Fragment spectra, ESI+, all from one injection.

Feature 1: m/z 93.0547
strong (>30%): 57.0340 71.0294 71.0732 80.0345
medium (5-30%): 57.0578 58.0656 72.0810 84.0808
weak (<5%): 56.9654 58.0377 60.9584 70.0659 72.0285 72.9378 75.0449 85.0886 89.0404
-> Composition C3H9O3+; not identified further. Some main peaks are unassigned, so the spectrum may be mixed. Retention time: 30 s.

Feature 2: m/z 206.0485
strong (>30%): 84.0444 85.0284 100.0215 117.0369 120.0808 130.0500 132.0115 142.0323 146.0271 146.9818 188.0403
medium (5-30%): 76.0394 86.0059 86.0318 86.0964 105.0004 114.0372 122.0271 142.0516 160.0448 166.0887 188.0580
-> Composition C7H12NO4S+; not identified further. Class: Carboxylic acids and derivatives. This scan alone may not settle the call. Confidence 0.92. Retention time: 32 s.
Ranked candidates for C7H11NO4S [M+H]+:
- CC(C(=O)O)C1NC(C(=O)O)CS1 (in silico): 6%
- O=C(O)CCC1NC(C(=O)O)CS1 (in silico): 5%
- none of these: 89%
Annotated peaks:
- 146.0271 C5H8NO2S+
- 142.0323 C6H8NOS+
- 132.0115 C4H6NO2S+
- 130.0500 C5H8NO3+
- 122.0271 C3H8NO2S+
- 117.0369 C5H9OS+
- 114.0372 C5H8NS+
- 105.0004 C3H5O2S+
- 100.0215 C4H6NS+
- 86.0964 C5H12N+
- 86.0059 C3H4NS+
- 85.0284 C4H5O2+
- 84.0444 C4H6NO+
- 76.0394 C2H6NO2+

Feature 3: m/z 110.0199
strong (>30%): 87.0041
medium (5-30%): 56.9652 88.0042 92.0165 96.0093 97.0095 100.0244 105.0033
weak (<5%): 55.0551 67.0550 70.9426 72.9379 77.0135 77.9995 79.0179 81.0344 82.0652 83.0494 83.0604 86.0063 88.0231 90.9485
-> Reads as magnesium adduct ion (MgC2H4N3O+). Confidence 0.91. Retention time: 32 s.

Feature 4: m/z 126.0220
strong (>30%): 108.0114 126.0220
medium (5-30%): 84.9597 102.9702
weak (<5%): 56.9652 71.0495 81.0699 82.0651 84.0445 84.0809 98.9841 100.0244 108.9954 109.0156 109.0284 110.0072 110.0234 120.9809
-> Likely Taurine, NCCS(=O)(=O)O (C2H7NO3S, [M+H]+). Class: Organic sulfonic acids and derivatives. Confidence 0.89. Retention time: 34 s.
Ranked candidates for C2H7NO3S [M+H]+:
- Taurine, NCCS(=O)(=O)O: 89%
- none of these: 11%
Annotated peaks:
- 126.0220 C2H8NO3S+ precursor
- 108.0114 C2H6NO2S+

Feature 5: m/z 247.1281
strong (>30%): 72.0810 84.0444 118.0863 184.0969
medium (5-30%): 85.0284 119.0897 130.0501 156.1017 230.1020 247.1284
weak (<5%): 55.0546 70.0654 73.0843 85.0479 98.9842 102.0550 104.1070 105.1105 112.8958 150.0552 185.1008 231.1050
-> Tentatively gamma-glutamylvaline, CC(C)C(NC(=O)CCC(N)C(=O)O)C(=O)O (C10H18N2O5, [M+H]+). Class: Carboxylic acids and derivatives. Confidence 0.70. Retention time: 34 s.
Ranked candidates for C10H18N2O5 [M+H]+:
- gamma-glutamylvaline, CC(C)C(NC(=O)CCC(N)C(=O)O)C(=O)O: 70%
- 2-amino-5-[[(1S)-1-carboxybutyl]amino]-5-oxopentanoic acid, CCCC(NC(=O)CCC(N)C(=O)O)C(=O)O: 4%
- none of these: 26%
Annotated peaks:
- 247.1284 C10H19N2O5+ precursor
- 230.1020 C10H16NO5+
- 184.0969 C9H14NO3+
- 156.1017 C8H14NO2+
- 130.0501 C5H8NO3+
- 118.0863 C5H12NO2+
- 85.0284 C4H5O2+
- 84.0444 C4H6NO+
- 72.0810 C4H10N+

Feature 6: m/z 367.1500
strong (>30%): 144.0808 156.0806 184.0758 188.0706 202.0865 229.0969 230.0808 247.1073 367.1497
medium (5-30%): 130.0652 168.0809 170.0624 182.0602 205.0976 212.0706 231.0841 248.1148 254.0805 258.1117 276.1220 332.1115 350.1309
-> Losses from the precursor: H2O + NH3 to 332.1115, C6H10O5 to 205.0976. Small ions: 156.0806 C11H10N+, 144.0808 C10H10N+, 130.0652 C9H8N+. Formula: undetermined. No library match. Retention time: 34 s.

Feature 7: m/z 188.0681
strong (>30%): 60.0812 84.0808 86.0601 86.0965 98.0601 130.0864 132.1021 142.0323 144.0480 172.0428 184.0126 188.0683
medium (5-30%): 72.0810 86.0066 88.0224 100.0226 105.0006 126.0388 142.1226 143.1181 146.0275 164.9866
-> Best ion formula, uncertain: C9H11NNaO2+. This ion alone may not settle the call. Some main peaks are unassigned, so the spectrum may be mixed. Retention time: 35 s.

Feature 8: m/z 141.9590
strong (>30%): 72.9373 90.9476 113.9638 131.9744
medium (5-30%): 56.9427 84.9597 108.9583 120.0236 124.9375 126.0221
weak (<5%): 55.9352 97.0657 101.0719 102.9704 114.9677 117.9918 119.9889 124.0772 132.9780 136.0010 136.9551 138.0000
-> Likely inorganic or metal-containing ion. Confidence 0.80. Retention time: 35 s.

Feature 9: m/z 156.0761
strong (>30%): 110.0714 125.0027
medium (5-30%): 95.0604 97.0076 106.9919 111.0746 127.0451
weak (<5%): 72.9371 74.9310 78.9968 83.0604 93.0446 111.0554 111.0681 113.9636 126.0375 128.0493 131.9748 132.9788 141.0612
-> Losses from the precursor: CH2O2 to 110.0714. Small ions: 95.0604 C5H7N2+. Formula: undetermined. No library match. Retention time: 36 s.

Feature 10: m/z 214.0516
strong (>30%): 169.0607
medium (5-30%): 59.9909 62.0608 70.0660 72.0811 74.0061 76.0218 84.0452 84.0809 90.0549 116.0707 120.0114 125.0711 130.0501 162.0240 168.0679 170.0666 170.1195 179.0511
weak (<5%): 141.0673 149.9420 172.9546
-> Small ions: 130.0501 C5H8NO3+, 116.0707 C5H10NO2+, 90.0549 C3H8NO2+, 84.0809 C5H10N+, 72.0811 C4H10N+, 62.0608 C2H8NO+. Formula: undetermined. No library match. Retention time: 37 s.

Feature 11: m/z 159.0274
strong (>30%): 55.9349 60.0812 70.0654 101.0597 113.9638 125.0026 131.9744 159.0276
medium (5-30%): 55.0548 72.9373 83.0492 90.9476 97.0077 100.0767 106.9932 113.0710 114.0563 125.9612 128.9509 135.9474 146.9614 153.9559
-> Likely inorganic or metal-containing ion. This scan alone may not settle the call. Confidence 0.78. Retention time: 38 s.

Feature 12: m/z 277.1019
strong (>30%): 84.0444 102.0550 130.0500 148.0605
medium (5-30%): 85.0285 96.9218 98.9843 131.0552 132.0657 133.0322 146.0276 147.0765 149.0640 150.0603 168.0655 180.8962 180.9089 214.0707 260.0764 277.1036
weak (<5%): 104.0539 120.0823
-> Tentatively .gamma.-Glutamyl-L-glutamic Acid, NC(CCC(=O)NC(CCC(=O)O)C(=O)O)C(=O)O (C10H16N2O7, [M+H]+). Class: Carboxylic acids and derivatives. Confidence 0.66. Retention time: 41 s.
Ranked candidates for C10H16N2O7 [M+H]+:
- .gamma.-Glutamyl-L-glutamic Acid, NC(CCC(=O)NC(CCC(=O)O)C(=O)O)C(=O)O: 66%
- Glu-glu, NC(CCC(=O)O)C(=O)NC(CCC(=O)O)C(=O)O: 10%
- none of these: 24%
Annotated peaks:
- 277.1036 C10H17N2O7+ precursor
- 260.0764 C10H14NO7+
- 214.0707 C9H12NO5+
- 168.0655 C8H10NO3+
- 148.0605 C5H10NO4+
- 147.0765 C5H11N2O3+
- 132.0657 C5H10NO3+
- 130.0500 C5H8NO3+
- 102.0550 C4H8NO2+
- 85.0285 C4H5O2+
- 84.0444 C4H6NO+

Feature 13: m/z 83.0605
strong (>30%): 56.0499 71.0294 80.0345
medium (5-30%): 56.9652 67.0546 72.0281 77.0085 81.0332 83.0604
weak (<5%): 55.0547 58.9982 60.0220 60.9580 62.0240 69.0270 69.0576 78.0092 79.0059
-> Best ion formula, uncertain: C4H7N2+. This spectrum alone may not be enough to confirm it. Some main peaks are unassigned, so the spectrum may be mixed. Retention time: 43 s.

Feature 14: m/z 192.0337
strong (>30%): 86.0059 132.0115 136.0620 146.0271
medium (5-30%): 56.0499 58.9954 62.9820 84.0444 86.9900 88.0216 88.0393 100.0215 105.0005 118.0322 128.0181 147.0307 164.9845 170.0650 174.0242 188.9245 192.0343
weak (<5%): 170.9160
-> Tentatively 2-(carboxymethyl)-1,3-thiazolidine-4-carboxylic acid, O=C(O)CC1NC(C(=O)O)CS1 (C6H9NO4S, [M+H]+). Confidence 0.56. Retention time: 44 s.
Ranked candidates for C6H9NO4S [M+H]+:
- 2-(carboxymethyl)-1,3-thiazolidine-4-carboxylic acid, O=C(O)CC1NC(C(=O)O)CS1: 56%
- none of these: 44%
Annotated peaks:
- 192.0343 C6H10NO4S+ precursor
- 146.0271 C5H8NO2S+
- 132.0115 C4H6NO2S+
- 118.0322 C4H8NOS+
- 105.0005 C3H5O2S+
- 100.0215 C4H6NS+
- 88.0393 C3H6NO2+
- 88.0216 C3H6NS+
- 86.9900 C3H3OS+
- 86.0059 C3H4NS+
- 84.0444 C4H6NO+
- 58.9954 C2H3S+
- 56.0499 C3H6N+

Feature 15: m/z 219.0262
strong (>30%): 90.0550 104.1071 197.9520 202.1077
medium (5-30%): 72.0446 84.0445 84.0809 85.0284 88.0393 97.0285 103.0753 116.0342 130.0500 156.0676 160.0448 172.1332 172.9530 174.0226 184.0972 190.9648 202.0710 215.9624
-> Small ions: 130.0500 C5H8NO3+, 116.0342 C4H6NO3+, 90.0550 C3H8NO2+, 88.0393 C3H6NO2+, 85.0284 C4H5O2+, 84.0445 C4H6NO+, 72.0446 C3H6NO+. Formula: undetermined. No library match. Retention time: 44 s.

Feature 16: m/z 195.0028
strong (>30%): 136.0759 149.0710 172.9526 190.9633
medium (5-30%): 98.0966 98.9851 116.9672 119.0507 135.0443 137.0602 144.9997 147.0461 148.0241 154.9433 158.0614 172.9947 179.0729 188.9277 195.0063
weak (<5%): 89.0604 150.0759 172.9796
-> Best ion formula, uncertain: C3H9NaO6P+. This spectrum alone may not be enough to confirm it. Some main peaks are unassigned, so the spectrum may be mixed. Retention time: 45 s.

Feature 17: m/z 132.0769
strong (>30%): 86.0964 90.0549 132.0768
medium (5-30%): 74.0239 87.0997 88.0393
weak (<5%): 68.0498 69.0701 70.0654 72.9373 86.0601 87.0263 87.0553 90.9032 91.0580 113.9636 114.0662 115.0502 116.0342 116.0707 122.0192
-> Composition C4H10N3O2+; not identified further. Class: Carboxylic acids and derivatives. Confidence 1.00. Retention time: 46 s.
Annotated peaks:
- 132.0768 C4H10N3O2+ precursor
- 90.0549 C3H8NO2+
- 88.0393 C3H6NO2+
- 74.0239 C2H4NO2+

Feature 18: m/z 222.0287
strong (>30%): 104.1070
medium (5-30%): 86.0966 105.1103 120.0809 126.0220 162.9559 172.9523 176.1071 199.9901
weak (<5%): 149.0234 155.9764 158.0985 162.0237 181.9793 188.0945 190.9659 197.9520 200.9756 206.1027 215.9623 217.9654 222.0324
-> Likely formula C5H14NO4P ([M+K]+, ion C5H14KNO4P+). Confidence 0.71. Retention time: 46 s.
Ranked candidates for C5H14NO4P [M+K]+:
- Phosphocholine, C[N+](C)(C)CCOP(=O)([O-])O: 15%
- none of these: 85%
Annotated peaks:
- 162.9559 C2H5KO4P+
- 104.1070 C5H14NO+
- 86.0966 C5H12N+

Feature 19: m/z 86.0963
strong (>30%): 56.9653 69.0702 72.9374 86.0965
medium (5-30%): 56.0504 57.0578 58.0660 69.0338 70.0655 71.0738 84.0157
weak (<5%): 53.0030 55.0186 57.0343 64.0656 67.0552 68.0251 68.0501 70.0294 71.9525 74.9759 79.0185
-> Likely formula C5H11N ([M+H]+, ion C5H12N+). Retention time: 47 s.

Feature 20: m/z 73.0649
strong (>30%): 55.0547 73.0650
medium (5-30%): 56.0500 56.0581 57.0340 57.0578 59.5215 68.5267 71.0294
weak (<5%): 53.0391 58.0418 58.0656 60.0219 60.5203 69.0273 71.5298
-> Likely formula C4H8O ([M+H]+, ion C4H9O+). Class: Organooxygen compounds. Confidence 0.99. Retention time: 48 s.
Ranked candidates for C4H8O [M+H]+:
- 2-methylpropanal, CC(C)C=O: 39%
- Butanone, CCC(C)=O: 11%
- none of these: 50%
Annotated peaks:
- 73.0650 C4H9O+ precursor
- 57.0340 C3H5O+
- 55.0547 C4H7+

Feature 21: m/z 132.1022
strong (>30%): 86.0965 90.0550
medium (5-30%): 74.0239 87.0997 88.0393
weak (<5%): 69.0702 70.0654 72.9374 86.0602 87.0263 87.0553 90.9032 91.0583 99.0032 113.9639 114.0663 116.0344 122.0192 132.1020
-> Tentatively Leucine, CC(C)CC(N)C(=O)O or a related isomer (C6H13NO2, [M+H]+). Class: Carboxylic acids and derivatives. Confidence 0.63. Retention time: 51 s.
Ranked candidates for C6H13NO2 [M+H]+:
- Leucine, CC(C)CC(N)C(=O)O: 63%
- Isoleucine, CCC(C)C(N)C(=O)O: 5%
- none of these: 32%
Annotated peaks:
- 132.1020 C6H14NO2+ precursor
- 90.0550 C3H8NO2+
- 88.0393 C3H6NO2+
- 86.0965 C5H12N+
- 74.0239 C2H4NO2+

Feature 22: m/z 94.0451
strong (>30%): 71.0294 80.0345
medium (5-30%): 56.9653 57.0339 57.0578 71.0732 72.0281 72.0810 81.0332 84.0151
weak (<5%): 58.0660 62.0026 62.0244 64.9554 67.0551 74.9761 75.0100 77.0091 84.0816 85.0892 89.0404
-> Formula: undetermined. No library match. Retention time: 55 s.

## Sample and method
Organism or sample type: Mus musculus
MS platform: Q-Exactive
Study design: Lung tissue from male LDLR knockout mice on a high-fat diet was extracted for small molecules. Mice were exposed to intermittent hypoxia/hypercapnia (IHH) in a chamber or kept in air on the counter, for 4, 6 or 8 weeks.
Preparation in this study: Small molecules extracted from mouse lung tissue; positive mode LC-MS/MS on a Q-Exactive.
Medium: high-fat diet
Treatment: air control
Material: lung tissue
Genotype: LDLR knockout
Time: 4 weeks
Latitude and longitude as deposited: 32.84 N, 117.26 W
Method: positive mode LC-MS/MS, Q-Exactive
Setting: On counter
Data set: Mouse Lung Tissue Extract
Repository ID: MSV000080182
